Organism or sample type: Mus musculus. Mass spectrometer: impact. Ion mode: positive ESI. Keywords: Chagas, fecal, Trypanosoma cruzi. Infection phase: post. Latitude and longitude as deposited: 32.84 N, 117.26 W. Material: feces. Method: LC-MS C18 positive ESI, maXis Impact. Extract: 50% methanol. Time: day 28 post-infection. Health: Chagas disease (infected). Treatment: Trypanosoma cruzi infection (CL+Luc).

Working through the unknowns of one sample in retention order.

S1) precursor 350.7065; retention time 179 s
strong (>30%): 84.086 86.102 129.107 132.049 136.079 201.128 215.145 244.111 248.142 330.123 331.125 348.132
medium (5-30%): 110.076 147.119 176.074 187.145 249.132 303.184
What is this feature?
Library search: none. No formula scored well.

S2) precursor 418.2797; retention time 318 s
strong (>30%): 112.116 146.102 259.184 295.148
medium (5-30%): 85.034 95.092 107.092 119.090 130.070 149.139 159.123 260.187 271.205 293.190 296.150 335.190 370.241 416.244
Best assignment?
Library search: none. No formula scored well. By mass alone: 159.123 C6H15N4O+.

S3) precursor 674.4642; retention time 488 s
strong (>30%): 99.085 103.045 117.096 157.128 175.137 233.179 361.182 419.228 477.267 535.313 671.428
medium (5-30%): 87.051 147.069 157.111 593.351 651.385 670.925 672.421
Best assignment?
Best ion formula, uncertain: C39H64NO8+. This spectrum alone may not be enough to confirm it.

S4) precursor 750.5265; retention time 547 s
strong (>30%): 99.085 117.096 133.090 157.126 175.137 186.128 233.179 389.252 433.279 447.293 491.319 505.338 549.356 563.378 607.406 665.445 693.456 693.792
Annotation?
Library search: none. No formula scored well.
